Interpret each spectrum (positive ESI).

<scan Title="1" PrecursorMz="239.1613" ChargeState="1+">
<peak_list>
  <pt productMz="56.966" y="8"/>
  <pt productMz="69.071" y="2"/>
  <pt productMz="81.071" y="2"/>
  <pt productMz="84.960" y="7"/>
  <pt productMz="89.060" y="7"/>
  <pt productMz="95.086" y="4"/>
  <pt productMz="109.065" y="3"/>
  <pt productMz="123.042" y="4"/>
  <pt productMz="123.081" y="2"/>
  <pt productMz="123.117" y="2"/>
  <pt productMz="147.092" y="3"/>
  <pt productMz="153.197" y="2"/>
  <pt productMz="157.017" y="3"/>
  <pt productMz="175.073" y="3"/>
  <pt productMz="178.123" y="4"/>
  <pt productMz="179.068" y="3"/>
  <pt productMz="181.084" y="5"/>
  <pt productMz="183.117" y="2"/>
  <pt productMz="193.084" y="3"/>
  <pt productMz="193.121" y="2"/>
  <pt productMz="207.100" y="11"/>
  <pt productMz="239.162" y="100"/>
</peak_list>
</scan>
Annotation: Losses from the precursor: C2H6O to 193.121. Small ions: 89.060 C4H9O2+. Possible markers: 89.060 (polyethylene glycol unit).

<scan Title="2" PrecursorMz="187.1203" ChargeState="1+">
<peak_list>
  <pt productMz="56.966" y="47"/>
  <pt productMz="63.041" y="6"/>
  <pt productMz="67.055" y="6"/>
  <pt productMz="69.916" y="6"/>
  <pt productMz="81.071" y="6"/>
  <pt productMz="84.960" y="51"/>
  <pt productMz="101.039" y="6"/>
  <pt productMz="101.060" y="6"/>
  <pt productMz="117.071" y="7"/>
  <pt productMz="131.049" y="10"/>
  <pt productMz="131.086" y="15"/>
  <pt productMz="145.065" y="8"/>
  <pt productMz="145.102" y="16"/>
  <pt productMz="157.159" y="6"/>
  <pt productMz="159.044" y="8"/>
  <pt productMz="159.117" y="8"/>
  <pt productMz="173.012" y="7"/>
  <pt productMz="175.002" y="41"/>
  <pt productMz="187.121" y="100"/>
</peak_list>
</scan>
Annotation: Small ions: 81.071 C6H9+.

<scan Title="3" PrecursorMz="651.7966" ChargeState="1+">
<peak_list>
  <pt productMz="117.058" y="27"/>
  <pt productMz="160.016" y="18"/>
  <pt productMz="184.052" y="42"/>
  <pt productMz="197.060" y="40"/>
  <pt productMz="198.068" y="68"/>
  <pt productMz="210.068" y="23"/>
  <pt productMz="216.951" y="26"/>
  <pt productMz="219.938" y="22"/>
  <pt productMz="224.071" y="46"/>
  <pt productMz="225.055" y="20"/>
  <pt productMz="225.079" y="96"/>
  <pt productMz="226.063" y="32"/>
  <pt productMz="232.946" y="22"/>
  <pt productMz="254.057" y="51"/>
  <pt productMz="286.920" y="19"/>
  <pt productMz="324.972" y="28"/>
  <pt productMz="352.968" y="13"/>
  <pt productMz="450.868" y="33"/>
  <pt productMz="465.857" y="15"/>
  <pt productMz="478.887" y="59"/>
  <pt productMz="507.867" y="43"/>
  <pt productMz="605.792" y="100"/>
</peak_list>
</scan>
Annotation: The ion is C24H14Br3ClNO2S+.

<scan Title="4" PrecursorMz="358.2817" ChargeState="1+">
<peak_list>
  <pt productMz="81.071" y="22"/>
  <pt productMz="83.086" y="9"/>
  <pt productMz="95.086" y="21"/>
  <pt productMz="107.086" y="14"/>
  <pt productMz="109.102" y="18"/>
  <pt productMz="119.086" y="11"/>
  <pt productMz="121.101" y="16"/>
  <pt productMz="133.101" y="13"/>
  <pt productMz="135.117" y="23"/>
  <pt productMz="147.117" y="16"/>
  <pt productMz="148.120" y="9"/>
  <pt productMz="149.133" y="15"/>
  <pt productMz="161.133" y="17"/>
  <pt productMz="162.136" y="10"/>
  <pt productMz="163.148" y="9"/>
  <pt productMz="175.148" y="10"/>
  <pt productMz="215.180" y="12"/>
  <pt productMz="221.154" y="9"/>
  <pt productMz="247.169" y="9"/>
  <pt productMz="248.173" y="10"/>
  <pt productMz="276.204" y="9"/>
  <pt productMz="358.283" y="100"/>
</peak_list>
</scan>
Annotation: Small ions: 163.148 C12H19+, 161.133 C12H17+, 149.133 C11H17+, 147.117 C11H15+, 135.117 C10H15+, 133.101 C10H13+, 121.101 C9H13+, 119.086 C9H11+, 109.102 C8H13+, 107.086 C8H11+, 95.086 C7H11+, 83.086 C6H11+, 81.071 C6H9+.

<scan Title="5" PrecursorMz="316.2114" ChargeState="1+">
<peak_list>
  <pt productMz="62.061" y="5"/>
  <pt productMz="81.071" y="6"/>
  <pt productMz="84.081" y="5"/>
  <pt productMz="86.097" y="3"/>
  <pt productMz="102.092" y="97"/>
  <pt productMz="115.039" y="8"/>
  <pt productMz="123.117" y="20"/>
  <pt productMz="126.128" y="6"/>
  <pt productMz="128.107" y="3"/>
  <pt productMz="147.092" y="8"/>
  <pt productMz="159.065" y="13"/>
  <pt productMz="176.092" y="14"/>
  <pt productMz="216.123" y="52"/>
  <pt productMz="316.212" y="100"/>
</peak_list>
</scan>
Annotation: Tentatively COC(=O)CCC(=O)OCCN1C(C)(C)CC(O)CC1(C)C (C16H29NO5, [M+H]+). Class: Fatty Acyls. Confidence 0.61.
Annotated peaks: m/z 62.061 C2H8NO+ | m/z 81.071 C6H9+ | m/z 84.081 C5H10N+ | m/z 102.092 C5H12NO+ | m/z 115.039 C5H7O3+ | m/z 123.117 C9H15+ | m/z 126.128 C8H16N+ | m/z 159.065 C7H11O4+ | m/z 176.092 C7H14NO4+ | m/z 216.123 C10H18NO4+ | m/z 316.212 C16H30NO5+ precursor
Structure candidates for C16H29NO5 [M+H]+, most likely first: COC(=O)CCC(=O)OCCN1C(C)(C)CC(O)CC1(C)C, p=0.61 | C=C(CC(=O)OC)OOCCN1C(C)(C)CC(O)CC1(C)C, p=0.07 | COC(=O)CCC(=O)OCCN1C(C)(C)CCC(O)C1(C)C, p=0.05 | none of these, p=0.27

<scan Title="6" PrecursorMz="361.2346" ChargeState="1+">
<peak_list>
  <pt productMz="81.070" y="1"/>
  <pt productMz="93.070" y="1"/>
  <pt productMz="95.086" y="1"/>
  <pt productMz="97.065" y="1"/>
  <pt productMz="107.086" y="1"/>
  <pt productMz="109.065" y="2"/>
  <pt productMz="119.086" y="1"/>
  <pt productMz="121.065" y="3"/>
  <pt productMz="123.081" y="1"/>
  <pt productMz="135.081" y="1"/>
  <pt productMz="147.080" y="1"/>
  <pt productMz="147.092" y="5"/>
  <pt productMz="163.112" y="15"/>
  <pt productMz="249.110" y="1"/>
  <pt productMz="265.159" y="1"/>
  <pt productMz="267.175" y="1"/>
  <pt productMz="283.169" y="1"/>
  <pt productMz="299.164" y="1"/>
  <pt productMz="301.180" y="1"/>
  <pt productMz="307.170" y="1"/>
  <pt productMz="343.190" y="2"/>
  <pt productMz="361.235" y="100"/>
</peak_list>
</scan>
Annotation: Ion formula probably C20H34NaO4+. The call may need more than this one scan. Confidence 0.58.
Annotated peaks: m/z 81.070 C6H9+ | m/z 93.070 C7H9+ | m/z 95.086 C7H11+ | m/z 97.065 C6H9O+ | m/z 107.086 C8H11+ | m/z 109.065 C7H9O+ | m/z 119.086 C9H11+ | m/z 121.065 C8H9O+ | m/z 123.081 C8H11O+ | m/z 135.081 C9H11O+ | m/z 147.080 C10H11O+ | m/z 163.112 C11H15O+ | m/z 361.235 C20H34NaO4+ precursor

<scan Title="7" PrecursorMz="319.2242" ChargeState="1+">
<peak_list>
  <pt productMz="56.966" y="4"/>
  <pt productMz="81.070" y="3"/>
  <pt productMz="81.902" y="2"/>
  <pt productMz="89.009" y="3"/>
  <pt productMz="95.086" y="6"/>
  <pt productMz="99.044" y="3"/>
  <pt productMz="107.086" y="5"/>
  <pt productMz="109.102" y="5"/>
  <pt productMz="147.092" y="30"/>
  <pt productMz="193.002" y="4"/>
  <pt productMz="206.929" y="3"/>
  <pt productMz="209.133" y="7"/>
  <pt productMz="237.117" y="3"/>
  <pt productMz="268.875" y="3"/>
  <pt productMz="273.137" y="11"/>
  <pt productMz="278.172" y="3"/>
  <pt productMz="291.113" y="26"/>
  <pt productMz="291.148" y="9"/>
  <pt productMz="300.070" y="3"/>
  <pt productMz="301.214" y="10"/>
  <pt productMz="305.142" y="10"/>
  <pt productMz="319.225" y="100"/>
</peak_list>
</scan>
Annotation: Losses from the precursor: H2O to 301.214. Small ions: 109.102 C8H13+, 107.086 C8H11+, 99.044 C5H7O2+, 95.086 C7H11+, 81.070 C6H9+.

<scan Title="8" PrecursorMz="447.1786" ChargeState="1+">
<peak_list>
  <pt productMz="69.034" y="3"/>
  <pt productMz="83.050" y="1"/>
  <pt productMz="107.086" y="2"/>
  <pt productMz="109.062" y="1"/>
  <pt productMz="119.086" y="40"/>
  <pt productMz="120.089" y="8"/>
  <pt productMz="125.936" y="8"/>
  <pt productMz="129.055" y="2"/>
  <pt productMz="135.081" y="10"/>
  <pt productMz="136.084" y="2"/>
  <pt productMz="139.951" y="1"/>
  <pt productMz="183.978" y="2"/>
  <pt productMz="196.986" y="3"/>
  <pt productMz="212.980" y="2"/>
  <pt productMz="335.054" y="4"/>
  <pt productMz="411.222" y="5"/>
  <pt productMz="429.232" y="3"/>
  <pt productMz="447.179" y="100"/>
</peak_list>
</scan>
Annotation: Small ions: 135.081 C9H11O+, 129.055 C6H9O3+, 119.086 C9H11+, 107.086 C8H11+.

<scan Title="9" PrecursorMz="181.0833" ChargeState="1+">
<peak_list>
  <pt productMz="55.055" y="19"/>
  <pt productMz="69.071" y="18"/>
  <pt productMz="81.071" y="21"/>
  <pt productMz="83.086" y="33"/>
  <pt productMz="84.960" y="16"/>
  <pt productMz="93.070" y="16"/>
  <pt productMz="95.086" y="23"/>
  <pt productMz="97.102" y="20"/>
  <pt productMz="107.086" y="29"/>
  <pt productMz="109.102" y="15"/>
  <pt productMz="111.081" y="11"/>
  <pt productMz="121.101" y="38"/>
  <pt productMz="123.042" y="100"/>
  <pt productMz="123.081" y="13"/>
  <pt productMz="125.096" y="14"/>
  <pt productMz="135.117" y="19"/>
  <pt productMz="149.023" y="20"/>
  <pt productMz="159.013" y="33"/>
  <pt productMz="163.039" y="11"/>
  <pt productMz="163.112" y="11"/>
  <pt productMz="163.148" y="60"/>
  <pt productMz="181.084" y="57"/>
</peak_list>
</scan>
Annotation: Ion formula probably C8H14NaO3+. A better scan would help confirm this. Confidence 0.86.
Annotated peaks: m/z 55.055 C4H7+ | m/z 69.071 C5H9+ | m/z 81.071 C6H9+ | m/z 83.086 C6H11+ loss of C2H3NaO3 | m/z 93.070 C7H9+ loss of CH5NaO3 | m/z 95.086 C7H11+ loss of CH3NaO3 | m/z 97.102 C7H13+ loss of CHNaO3 | m/z 107.086 C8H11+ loss of H3NaO3 | m/z 111.081 C7H11O+ loss of CH3NaO2 | m/z 123.042 C5H8NaO2+ loss of C3H6O | m/z 123.081 C8H11O+ loss of H3NaO2 | m/z 181.084 C8H14NaO3+ precursor
Structure candidates for C8H14O3 [M+Na]+, most likely first: 1-hydroxypropyl 2-methylbut-2-enoate, CC=C(C)C(=O)OC(O)CC, p=0.22 | 4-hydroxy-4-methylheptane-2,6-dione, CC(=O)CC(C)(O)CC(C)=O, p=0.07 | 1-hydroxypropyl 3-methylbut-2-enoate, CCC(O)OC(=O)C=C(C)C, p=0.05 | 6-hydroxy-6-methylheptane-2,4-dione, CC(=O)CC(=O)CC(C)(C)O, p=0.05 | none of these, p=0.61

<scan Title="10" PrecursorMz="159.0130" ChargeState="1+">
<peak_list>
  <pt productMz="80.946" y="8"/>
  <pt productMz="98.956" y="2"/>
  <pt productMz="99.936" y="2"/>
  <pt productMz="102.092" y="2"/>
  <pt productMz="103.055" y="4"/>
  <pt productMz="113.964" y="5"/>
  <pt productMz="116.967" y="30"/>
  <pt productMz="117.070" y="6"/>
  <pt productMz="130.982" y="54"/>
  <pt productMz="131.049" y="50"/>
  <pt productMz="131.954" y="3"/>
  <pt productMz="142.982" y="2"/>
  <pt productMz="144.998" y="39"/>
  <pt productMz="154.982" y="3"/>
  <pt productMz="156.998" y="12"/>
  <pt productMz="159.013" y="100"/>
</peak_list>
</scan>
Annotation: Reads as inorganic or metal-containing ion. Confidence 0.80.

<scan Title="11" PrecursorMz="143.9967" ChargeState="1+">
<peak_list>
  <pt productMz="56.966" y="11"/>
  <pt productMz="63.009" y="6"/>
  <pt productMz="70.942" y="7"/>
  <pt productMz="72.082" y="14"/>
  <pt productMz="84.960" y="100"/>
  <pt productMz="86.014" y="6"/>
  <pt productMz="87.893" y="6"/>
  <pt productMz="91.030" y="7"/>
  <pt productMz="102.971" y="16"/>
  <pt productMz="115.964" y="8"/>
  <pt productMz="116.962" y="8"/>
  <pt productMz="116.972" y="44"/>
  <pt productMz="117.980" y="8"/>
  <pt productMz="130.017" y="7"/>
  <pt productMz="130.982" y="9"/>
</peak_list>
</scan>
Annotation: Reads as inorganic or metal-containing ion. Confidence 0.80.

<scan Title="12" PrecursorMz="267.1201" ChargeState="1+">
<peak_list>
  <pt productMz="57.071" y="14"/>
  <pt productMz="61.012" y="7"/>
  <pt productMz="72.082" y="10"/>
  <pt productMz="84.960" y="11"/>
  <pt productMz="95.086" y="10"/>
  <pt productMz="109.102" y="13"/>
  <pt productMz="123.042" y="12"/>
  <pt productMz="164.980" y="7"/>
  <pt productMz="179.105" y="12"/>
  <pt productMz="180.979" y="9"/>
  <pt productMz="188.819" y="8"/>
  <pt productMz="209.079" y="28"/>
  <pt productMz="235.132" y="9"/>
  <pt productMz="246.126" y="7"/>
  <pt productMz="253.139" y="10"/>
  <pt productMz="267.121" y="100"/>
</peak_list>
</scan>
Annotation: Small ions: 109.102 C8H13+, 95.086 C7H11+.

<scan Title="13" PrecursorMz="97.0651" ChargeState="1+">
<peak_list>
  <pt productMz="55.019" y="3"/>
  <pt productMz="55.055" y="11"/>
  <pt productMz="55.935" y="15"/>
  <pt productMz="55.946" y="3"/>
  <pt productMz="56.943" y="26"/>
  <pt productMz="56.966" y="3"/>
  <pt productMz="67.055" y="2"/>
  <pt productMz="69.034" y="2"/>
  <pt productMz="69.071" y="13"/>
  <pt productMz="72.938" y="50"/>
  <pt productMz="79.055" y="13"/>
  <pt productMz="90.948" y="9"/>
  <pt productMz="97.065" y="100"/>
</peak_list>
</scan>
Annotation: Losses from the precursor: H2O to 79.055, CO to 69.071, C2H2O to 55.055. Small ions: 79.055 C6H7+.

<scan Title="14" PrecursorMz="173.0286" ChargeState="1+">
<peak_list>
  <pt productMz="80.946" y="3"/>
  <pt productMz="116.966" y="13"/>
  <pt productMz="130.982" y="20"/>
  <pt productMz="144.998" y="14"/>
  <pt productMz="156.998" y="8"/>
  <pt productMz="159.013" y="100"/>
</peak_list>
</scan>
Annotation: Likely magnesium adduct ion: MgC4H6N4ONa+. Confidence 0.83.

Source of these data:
Mass spectrometer: Q Exactive
Preparation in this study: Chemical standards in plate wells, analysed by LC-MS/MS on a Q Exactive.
Material: chemical standards (plate 2)
Run type: standard
Method: Q Exactive, re-run after instrument repair
Data set: MSMS-Chooser - GNPS00002 CORRECT
Accession: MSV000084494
